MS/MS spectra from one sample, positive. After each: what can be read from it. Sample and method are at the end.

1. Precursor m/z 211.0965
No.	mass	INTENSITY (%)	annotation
1	77.0399	5	C6H5+ phenyl
2	95.0500	14	C6H7O+
3	105.0337	100	C7H5O+ benzoyl
4	105.0697	4
5	106.0381	9
6	149.0591	57	C9H9O2+ loss of C2H6O2
7	150.0656	6
8	160.9926	3
Result: Likely 2-(2-Hydroxyethoxy)ethyl benzoate, O=C(OCCOCCO)c1ccccc1 (C11H14O4, [M+H]+). (p = 0.75). Retention 332 s.
Ranked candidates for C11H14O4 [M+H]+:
- 2-(2-Hydroxyethoxy)ethyl benzoate, O=C(OCCOCCO)c1ccccc1 75%
- not listed 25%

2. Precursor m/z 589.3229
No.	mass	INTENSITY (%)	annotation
1	83.0857	6	C6H11+
2	97.1025	10	C7H13+
3	111.0808	6	C7H11O+
4	125.0959	38	C8H13O+
5	133.0866	4	C6H13O3+
6	139.0768	10	C8H11O2+
7	153.0901	8	C9H13O2+
8	157.0858	17	C8H13O3+
9	171.1015	19	C9H15O3+
10	175.0964	19	C8H15O4+
11	189.1120	44	C9H17O4+
12	190.1178	4
13	213.1113	47	C11H17O4+
14	214.1147	4
15	227.1281	100	C12H19O4+
16	228.1313	14
17	245.1371	13	C12H21O5+
18	261.1111	5	C15H17O4+
19	337.1031	4
20	365.1949	11	C20H29O6+
21	371.2090	5	C19H31O7+
22	379.2145	7	C21H31O6+
23	383.2069	38	C20H31O7+
24	384.2090	9
25	397.2228	26	C21H33O7+
26	398.2250	7
27	401.2170	59	C20H33O8+
28	402.2201	10
29	415.2334	25	C21H35O8+
30	416.2362	8
31	535.2925	9	C29H43O9+ loss of 3 H2O
32	553.3040	18	C29H45O10+ loss of 2 H2O
33	554.3055	5
34	571.3112	15	C29H47O11+ loss of H2O
35	572.3156	5
36	589.3298	4
Result: Ion formula probably C29H49O12+. Retention 338 s.

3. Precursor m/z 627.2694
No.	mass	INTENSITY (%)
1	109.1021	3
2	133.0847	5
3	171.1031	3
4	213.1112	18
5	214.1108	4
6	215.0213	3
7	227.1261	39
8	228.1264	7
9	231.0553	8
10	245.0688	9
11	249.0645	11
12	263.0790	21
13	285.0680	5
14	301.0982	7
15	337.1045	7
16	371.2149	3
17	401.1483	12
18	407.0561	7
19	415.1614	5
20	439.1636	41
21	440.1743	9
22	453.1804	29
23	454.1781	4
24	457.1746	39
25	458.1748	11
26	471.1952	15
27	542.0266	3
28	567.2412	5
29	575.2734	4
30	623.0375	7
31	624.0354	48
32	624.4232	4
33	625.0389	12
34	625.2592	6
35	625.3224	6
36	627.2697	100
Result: Losses from the precursor: C2H4O2 to 567.2412. Low-mass fragments fit 109.1021 C8H13+. No confident formula. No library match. Retention 338 s.

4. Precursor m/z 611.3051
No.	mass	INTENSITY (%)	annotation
1	125.0940	3
2	193.1238	2	C12H17O2+
3	197.0794	3
4	211.0938	7
5	213.1117	3	C11H17O4+
6	227.1270	7
7	263.0786	2
8	267.1576	3
9	295.1890	1
10	337.1062	4	C11H22NaO10+
11	365.1386	5	C13H26NaO10+
12	371.0845	1
13	398.2306	1
14	399.0797	3
15	400.0853	2
16	401.2209	2
17	402.2201	1
18	417.0878	2
19	423.1984	20
20	424.2010	6
21	437.2150	11
22	438.2239	3
23	441.2066	1
24	608.3144	2
25	608.3746	2
26	609.2547	2
27	609.3215	4
28	609.3757	3
29	611.3049	100	precursor
Result: Ion formula probably C29H48NaO12+. Retention 338 s.

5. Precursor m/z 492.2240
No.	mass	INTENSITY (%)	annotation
1	105.0336	20	C7H5O+
2	129.0522	7
3	133.1034	4
4	149.0228	13	C8H5O3+
5	149.0593	100	C9H9O2+
6	150.0604	12
7	163.0751	27	C10H11O2+
8	193.0467	4
9	193.0839	11	C11H13O3+
10	215.0214	8
11	233.0784	42	C13H13O4+
12	267.0563	5
13	277.0621	5
14	285.0662	4
15	381.0942	36
16	489.2870	7
17	489.3340	7
Result: C25H34NO9+; most likely C25H30O9 as [M+NH4]+. No structure assigned. Another ion of the same compound would help confirm this. (p = 0.86). Retention 341 s.

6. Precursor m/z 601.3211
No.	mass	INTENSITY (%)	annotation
1	97.0998	6	C7H13+
2	107.0870	6	C8H11+
3	123.0800	25	C8H11O+
4	125.0957	15	C8H13O+
5	149.0597	6	C9H9O2+
6	153.0913	12	C9H13O2+
7	155.1090	7
8	171.1044	20
9	187.0957	8	C9H15O4+
10	189.1127	22	C9H17O4+
11	190.1135	7
12	227.1273	56	C12H19O4+
13	228.1285	9
14	243.1204	10	C12H19O5+
15	245.1399	12	C12H21O5+
16	261.1102	43	C15H17O4+
17	267.0514	7	C12H11O7+
18	337.1060	7
19	357.1881	6	C18H29O7+
20	363.1749	6	C20H27O6+
21	365.1368	100
22	366.1372	6
23	379.2092	6	C21H31O6+
24	395.2012	8	C21H31O7+
25	397.2228	25	C21H33O7+
26	407.0568	26
27	408.0587	6
28	409.0535	6
29	413.2169	35	C21H33O8+
30	414.2208	8
31	415.2253	9
32	565.2987	6	C30H45O10+ loss of 2 H2O
33	583.3127	15	C30H47O11+ loss of H2O
34	584.3103	10
35	598.3298	38
36	599.3228	15
Result: C30H49O12+; most likely C30H48O12 as [M+H]+. No structure assigned. This scan alone may not settle the call. (p = 0.86). Retention 342 s.

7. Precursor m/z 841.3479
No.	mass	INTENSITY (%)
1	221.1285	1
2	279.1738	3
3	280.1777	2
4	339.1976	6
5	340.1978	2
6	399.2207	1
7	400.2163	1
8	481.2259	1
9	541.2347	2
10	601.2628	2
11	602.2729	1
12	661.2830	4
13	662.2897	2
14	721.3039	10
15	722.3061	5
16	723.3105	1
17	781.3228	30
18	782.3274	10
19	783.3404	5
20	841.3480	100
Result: Losses from the precursor: C2H4O2 to 781.3228, C6H12O6 to 661.2830. No confident formula. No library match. Retention 343 s.

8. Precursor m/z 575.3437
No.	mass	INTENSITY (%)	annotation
1	83.0877	3
2	97.1022	18	C7H13+
3	125.0959	40	C8H13O+
4	126.1009	3
5	135.0802	3
6	143.1071	5	C8H15O2+
7	153.0900	7	C9H13O2+
8	171.1012	23	C9H15O3+
9	172.1059	4
10	189.1115	45	C9H17O4+
11	190.1154	3
12	193.1226	3
13	227.1277	58	C12H19O4+
14	228.1302	8
15	245.1378	19	C12H21O5+
16	261.1091	49	C15H17O4+
17	262.1124	10
18	293.2107	4
19	295.1907	5	C17H27O4+
20	335.2269	3
21	337.1045	100
22	338.1079	19
23	339.1097	3
24	365.1368	28
25	366.1391	6
26	369.2275	24	C20H33O6+
27	370.2297	5
28	387.2369	30	C20H35O7+
29	388.2378	5
30	397.2249	8	C21H33O7+
31	398.2298	3
32	399.2364	4	C21H35O7+
33	415.2327	17	C21H35O8+
34	539.3230	7	C29H47O9+ loss of 2 H2O
35	557.3324	14	C29H49O10+ loss of H2O
Result: Ion formula probably C29H51O11+. (p = 0.72). Retention 344 s.

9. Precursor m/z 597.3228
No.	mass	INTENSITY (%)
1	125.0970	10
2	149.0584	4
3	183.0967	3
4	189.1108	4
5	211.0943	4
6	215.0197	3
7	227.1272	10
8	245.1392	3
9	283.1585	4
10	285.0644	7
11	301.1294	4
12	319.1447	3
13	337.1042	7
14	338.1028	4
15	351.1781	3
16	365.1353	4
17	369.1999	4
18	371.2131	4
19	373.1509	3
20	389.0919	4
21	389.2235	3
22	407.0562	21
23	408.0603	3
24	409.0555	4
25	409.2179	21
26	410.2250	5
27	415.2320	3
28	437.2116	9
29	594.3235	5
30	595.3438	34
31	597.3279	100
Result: The ion is C29H50NaO11+. This scan alone may not settle the call. Retention 345 s.

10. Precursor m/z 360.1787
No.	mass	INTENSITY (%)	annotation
1	105.0055	7
2	105.0341	100	C7H5O+
3	107.0840	6	C8H11+
4	109.0640	5	C7H9O+
5	121.0281	12	C7H5O2+
6	149.0575	7	C9H9O2+
7	163.0750	96	C10H11O2+
8	164.0780	11
9	179.0703	7	C10H11O3+
10	197.0110	7
11	215.0223	9
12	277.2157	7
13	285.0615	6
Result: Tentatively Di(propylene glycol) dibenzoate, CC(COCC(C)OC(=O)c1ccccc1)OC(=O)c1ccccc1 (C20H22O5, [M+NH4]+). Class: Benzene and substituted derivatives. (p = 0.61). Retention 346 s.
Ranked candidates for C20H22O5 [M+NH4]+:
- Di(propylene glycol) dibenzoate, CC(COCC(C)OC(=O)c1ccccc1)OC(=O)c1ccccc1 61%
- 2-(2-benzoyloxypropoxy)propyl benzoate, CC(COC(=O)c1ccccc1)OCC(C)OC(=O)c1ccccc1 14%
- 2-(1-benzoyloxypropan-2-yloxy)propyl benzoate, CC(COC(=O)c1ccccc1)OC(C)COC(=O)c1ccccc1 6%
- 3-(3-benzoyloxypropoxy)propyl benzoate, O=C(OCCCOCCCOC(=O)c1ccccc1)c1ccccc1 4%
- not listed 15%

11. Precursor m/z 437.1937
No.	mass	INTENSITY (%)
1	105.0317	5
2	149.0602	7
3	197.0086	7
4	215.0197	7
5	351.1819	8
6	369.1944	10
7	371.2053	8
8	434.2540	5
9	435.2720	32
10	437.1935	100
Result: Ion formula probably C24H30NaO6+. This scan alone may not settle the call. Retention 348 s.

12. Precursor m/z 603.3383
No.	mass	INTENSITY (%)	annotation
1	97.1014	12	C7H13+
2	125.0954	35	C8H13O+
3	126.0990	4
4	135.0801	4
5	143.1072	5	C8H15O2+
6	153.0905	18	C9H13O2+
7	171.1013	27	C9H15O3+
8	172.1051	3
9	189.1119	44	C9H17O4+
10	190.1152	4
11	227.1275	100	C12H19O4+
12	228.1316	13
13	245.1392	11	C12H21O5+
14	261.1087	6	C15H17O4+
15	365.1359	9
16	379.2136	10	C21H31O6+
17	397.2221	58	C21H33O7+
18	398.2266	13
19	415.2324	60	C21H35O8+
20	416.2363	13
21	549.3085	7	C30H45O9+ loss of 3 H2O
22	567.3177	11	C30H47O10+ loss of 2 H2O
23	568.3184	4
24	585.3279	15	C30H49O11+ loss of H2O
25	586.3307	5
Result: Ion formula probably C30H51O12+. Another ion of the same compound would help confirm this. (p = 0.87). Retention 349 s.

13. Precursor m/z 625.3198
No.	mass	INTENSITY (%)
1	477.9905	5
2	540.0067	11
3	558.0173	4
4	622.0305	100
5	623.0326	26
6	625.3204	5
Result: Ion formula probably C30H50NaO12+. This scan alone may not settle the call. Some main peaks are unassigned, so the spectrum may be mixed. Retention 351 s.

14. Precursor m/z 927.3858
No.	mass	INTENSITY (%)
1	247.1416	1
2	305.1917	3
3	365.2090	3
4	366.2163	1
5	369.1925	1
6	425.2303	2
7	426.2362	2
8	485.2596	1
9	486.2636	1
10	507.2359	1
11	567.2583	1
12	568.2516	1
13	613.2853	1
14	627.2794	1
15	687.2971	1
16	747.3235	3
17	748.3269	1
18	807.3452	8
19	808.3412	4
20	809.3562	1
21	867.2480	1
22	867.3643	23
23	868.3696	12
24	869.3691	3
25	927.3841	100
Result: Losses from the precursor: C2H4O2 to 867.3643, C6H12O6 to 747.3235. No confident formula. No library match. Retention 353 s.

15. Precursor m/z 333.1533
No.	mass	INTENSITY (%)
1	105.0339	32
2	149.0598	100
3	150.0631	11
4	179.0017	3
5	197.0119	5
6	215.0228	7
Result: Tentatively Diethylene glycol dibenzoate, O=C(OCCOCCOC(=O)c1ccccc1)c1ccccc1 (C18H18O5, [M+NH4]+). The selected precursor is its M+1 isotope peak. (p = 0.60). Retention 360 s.

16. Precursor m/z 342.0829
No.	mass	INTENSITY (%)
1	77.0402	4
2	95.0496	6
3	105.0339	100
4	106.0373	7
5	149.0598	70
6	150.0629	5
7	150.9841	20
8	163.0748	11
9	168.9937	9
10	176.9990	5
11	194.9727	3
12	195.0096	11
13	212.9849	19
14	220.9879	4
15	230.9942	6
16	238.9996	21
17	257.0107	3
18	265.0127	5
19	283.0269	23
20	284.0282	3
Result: Likely calcium adduct ion: CaC17H19N2OCl+. (p = 0.55). Retention 361 s.

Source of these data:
Sample origin: Homo sapiens
Instrument: maXis
Preparation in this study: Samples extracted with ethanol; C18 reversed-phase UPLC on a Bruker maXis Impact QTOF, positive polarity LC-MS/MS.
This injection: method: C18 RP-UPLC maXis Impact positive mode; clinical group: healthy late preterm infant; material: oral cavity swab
